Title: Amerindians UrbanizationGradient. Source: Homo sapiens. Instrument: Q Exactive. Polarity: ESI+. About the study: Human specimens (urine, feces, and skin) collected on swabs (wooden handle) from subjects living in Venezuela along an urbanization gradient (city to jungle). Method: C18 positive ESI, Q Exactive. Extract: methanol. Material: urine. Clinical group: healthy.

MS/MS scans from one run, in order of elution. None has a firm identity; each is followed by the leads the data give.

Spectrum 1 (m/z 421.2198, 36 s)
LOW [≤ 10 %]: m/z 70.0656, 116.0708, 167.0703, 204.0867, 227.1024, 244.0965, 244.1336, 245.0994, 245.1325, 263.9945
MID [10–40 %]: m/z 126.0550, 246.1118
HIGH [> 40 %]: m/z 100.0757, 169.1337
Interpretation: Tentative formulas, best first: C19H29N6O5+ (92% of fragment height). Fragments with one fitting formula: 169.1337 C9H17N2O+, 116.0708 C5H10NO2+, 100.0757 C5H10NO+, 70.0656 C4H8N+.

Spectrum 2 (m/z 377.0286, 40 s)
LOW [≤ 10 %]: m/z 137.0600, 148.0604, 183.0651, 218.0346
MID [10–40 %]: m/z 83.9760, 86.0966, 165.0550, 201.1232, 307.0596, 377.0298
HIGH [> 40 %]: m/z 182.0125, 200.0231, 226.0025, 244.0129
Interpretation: Fragments with one fitting formula: 86.0966 C5H12N+. Often a marker: 86.0966 (leucine or isoleucine immonium); isomers are possible.

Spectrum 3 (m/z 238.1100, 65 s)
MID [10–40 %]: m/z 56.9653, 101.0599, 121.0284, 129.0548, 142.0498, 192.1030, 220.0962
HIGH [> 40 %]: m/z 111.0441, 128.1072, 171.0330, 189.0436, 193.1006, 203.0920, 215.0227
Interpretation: Fragments with one fitting formula: 128.1072 C7H14NO+, 101.0599 C5H9O2+.

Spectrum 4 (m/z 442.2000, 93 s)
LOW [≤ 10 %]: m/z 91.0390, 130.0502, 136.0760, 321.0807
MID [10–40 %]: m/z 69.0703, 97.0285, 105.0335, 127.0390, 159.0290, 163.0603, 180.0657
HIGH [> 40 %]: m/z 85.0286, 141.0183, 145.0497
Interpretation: Tentative formulas, best first: C20H32N3O6S+ (96% of fragment height); C21H33NO7P+ (96% of fragment height). Fragments with one fitting formula: 136.0760 C8H10NO+, 130.0502 C5H8NO3+, 127.0390 C6H7O3+, 97.0285 C5H5O2+, 91.0390 C3H7O3+, 85.0286 C4H5O2+, 69.0703 C5H9+.

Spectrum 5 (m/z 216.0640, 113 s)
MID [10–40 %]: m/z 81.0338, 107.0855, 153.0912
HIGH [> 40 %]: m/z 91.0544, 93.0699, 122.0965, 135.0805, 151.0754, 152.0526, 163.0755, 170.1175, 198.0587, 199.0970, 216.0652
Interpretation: Fragments with one fitting formula: 135.0805 C9H11O+, 107.0855 C8H11+, 93.0699 C7H9+, 91.0544 C7H7+, 81.0338 C5H5O+. Often a marker: 91.0544 (benzyl or tropylium); isomers are possible.

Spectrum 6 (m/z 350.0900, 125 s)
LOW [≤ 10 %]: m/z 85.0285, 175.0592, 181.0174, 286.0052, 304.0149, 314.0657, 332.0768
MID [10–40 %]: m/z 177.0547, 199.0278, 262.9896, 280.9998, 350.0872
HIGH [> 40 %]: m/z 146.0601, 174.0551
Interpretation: Tentative formulas, best first: C13H20NO8S+ (63% of fragment height). Fragments with one fitting formula: 85.0285 C4H5O2+.

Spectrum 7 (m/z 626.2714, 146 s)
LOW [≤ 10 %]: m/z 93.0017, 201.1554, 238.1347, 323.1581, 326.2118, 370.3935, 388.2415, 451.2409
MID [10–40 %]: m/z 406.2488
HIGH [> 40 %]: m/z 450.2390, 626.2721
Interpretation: Tentative formulas, best first: C32H40N3O10+ (84% of fragment height). Losses from the precursor: C6H8O6 to 450.2390.

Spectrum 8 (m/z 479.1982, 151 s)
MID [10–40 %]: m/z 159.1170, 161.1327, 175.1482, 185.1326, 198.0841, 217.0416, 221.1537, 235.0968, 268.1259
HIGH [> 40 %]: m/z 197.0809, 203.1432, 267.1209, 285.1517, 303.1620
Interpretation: Fragments with one fitting formula: 161.1327 C12H17+, 159.1170 C12H15+.

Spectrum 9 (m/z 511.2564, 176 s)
MID [10–40 %]: m/z 81.0701 [C6H9+], 95.0856 [C7H11+], 105.0699 [C8H9+], 107.0856 [C8H11+], 145.1011 [C11H13+], 151.0755 [C9H11O2+], 173.1326 [C13H17+], 197.1329 [C15H17+], 211.1483 [C16H19+], 219.1381 [C14H19O2+], 317.2113 [C20H29O3+]
HIGH [> 40 %]: m/z 253.1952 [C19H25+], 271.2056 [C19H27O+], 299.2001 [C20H27O2+]
Interpretation: Ion C26H39O10+, likely [M+H]+ of C26H38O10; structure open. Estimated probability 0.89.

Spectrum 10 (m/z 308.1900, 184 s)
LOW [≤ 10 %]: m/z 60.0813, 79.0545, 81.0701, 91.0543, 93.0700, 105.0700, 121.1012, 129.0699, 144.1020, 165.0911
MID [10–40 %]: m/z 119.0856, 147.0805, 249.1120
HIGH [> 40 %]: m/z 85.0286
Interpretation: Tentative formulas, best first: C14H30NO4S+ (91% of fragment height). Fragments with one fitting formula: 119.0856 C9H11+, 91.0543 C7H7+, 85.0286 C4H5O2+, 60.0813 C3H10N+. Often a marker: 85.0286 (the acylcarnitine marker); isomers are possible.

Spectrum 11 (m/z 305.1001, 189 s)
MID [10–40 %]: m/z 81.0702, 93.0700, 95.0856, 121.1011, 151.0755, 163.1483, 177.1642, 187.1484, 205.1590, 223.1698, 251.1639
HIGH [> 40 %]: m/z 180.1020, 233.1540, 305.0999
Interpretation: Ion formula probably C14H18NaO6+. Another ion of the same compound would help confirm this.

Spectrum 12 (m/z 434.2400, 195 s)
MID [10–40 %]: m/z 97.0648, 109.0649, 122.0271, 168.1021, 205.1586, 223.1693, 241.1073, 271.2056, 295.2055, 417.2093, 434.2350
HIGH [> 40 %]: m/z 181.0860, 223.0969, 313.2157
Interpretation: Fragments with one fitting formula: 109.0649 C7H9O+, 97.0648 C6H9O+.

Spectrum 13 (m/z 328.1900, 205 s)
LOW [≤ 10 %]: m/z 117.0698 [C9H9+], 143.0856 [C11H11+], 145.1010 [C11H13+], 159.1169 [C12H15+], 165.0912 [C10H13O2+], 166.0943, 185.1324 [C14H17+], 268.1259
MID [10–40 %]: m/z 86.0319, 96.0444 [C5H6NO+], 183.1017 [C10H15O3+], 184.1050
HIGH [> 40 %]: m/z 85.0286 [C4H5O2+], 328.1904 [precursor]
Interpretation: Ion formula probably C20H26NO3+. Estimated probability 0.59.

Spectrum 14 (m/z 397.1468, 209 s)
MID [10–40 %]: m/z 81.0700 [C6H9+], 85.0286 [C4H5O2+], 93.0702 [C7H9+], 95.0856 [C7H11+], 109.1012 [C8H13+], 127.0189, 133.1012 [C10H13+], 161.1325 [C12H17+], 287.1614, 319.1331
HIGH [> 40 %]: m/z 215.1046 [C12H16NaO2+], 235.1130, 333.1503, 334.1569
Interpretation: Ion formula probably C17H26NaO9+. Another ion of the same compound would help confirm this. Estimated probability 0.73.

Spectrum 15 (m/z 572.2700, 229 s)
LOW [≤ 10 %]: m/z 58.0657, 60.0813, 151.0756, 198.0844, 203.1157, 257.2255 [C19H29+], 392.2799 [C23H38NO4+], 393.2857, 394.2927
MID [10–40 %]: m/z 59.0735, 85.0286 [C4H5O2+], 144.1021, 243.1466
HIGH [> 40 %]: m/z 197.0809 [C10H13O4+]
Interpretation: Ion formula probably C27H42NO12+. Estimated probability 0.76.

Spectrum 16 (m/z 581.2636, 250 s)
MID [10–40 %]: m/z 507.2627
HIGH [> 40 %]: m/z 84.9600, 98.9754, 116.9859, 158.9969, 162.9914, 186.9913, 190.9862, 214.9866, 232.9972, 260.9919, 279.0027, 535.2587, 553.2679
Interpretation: Tentative formulas, best first: C27H41N4O8S+ (95% of fragment height). Losses from the precursor: CO to 553.2679, CH2O2 to 535.2587, C2H2O3 to 507.2627.

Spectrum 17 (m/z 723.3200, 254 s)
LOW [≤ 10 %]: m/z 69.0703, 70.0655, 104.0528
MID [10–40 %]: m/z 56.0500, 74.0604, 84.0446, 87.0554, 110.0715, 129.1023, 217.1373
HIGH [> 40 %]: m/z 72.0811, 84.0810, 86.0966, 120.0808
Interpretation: Fragments with one fitting formula: 129.1023 C6H13N2O+, 120.0808 C8H10N+, 87.0554 C3H7N2O+, 86.0966 C5H12N+, 84.0810 C5H10N+, 84.0446 C4H6NO+, 74.0604 C3H8NO+, 72.0811 C4H10N+, 70.0655 C4H8N+, 69.0703 C5H9+, 56.0500 C3H6N+. Often a marker: 120.0808 (phenylalanine immonium), 86.0966 (leucine or isoleucine immonium), 84.0810 (lysine or pipecolate immonium); isomers are possible.

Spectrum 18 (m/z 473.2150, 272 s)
MID [10–40 %]: m/z 73.0288 [C3H5O2+], 95.0856 [C7H11+], 107.0492 [C7H7O+], 121.0647 [C8H9O+], 131.0340 [C5H7O4+], 131.0493 [C9H7O+], 141.0185 [C6H5O4+], 145.0649 [C10H9O+], 159.0291 [C6H7O5+], 269.1899 [C19H25O+]
HIGH [> 40 %]: m/z 85.0285 [C4H5O2+], 113.0234 [C5H5O3+], 279.1740 [C20H23O+], 297.1832
Interpretation: Ion C26H33O8+, likely [M+H]+ of C26H32O8; structure open. Estimated probability 0.70.
Ranked candidates for C26H32O8 [M+H]+: Ethynyl Estradiol 3-, C#CC1(O)CCC2C3CCc4cc(OC5OC(C(=O)O)C(O)C(O)C5O)ccc4C3CCC21C: 30%; C#CC1(OC2OC(C(=O)O)C(O)C(O)C2O)CCC2C3CCc4cc(O)ccc4C3CCC21C: 12%; other: 58%

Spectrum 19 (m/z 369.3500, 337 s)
MID [10–40 %]: m/z 113.1073, 123.1169 [C9H15+], 131.0818, 131.1182, 224.0303
HIGH [> 40 %]: m/z 81.0702 [C6H9+], 95.0858 [C7H11+], 109.1014 [C8H13+], 114.0914, 135.1172 [C10H15+], 147.1168 [C11H15+], 161.1329 [C12H17+], 282.2783, 369.3502 [precursor]
Interpretation: Composition C27H45+; not identified further. Likely class: Steroids and steroid derivatives. A better scan would help confirm this. Estimated probability 0.95.
Ranked candidates: Cholestan-3-One, CC(C)CCCC(C)C1CCC2C3CCC4CC(=O)CCC4(C)C3CCC12C as [M+H-H2O]+: 16%; 5-beta-cholestan-3-beta,6-beta-diol, CC(C)CCCC(C)C1CCC2C3CC(O)C4CC(O)CCC4(C)C3CCC12C as [M+H-2H2O]+: 6%; 5beta-cholestane-3alpha,7alpha-diol, CC(C)CCCC(C)C1CCC2C3C(O)CC4CC(O)CCC4(C)C3CCC12C as [M+H-2H2O]+: 6%; 5alpha-Hydroxycholesterol, CC(C)CCCC(C)C1CCC2C3CCC4(O)CC(O)CCC4(C)C3CCC12C as [M+H-2H2O]+: 5%; CC(C)CCCC(C)C1CCC2C3CCC4CC(O)CC(O)C4(C)C3CCC12C as [M+H-2H2O]+: 5%; other: 62%
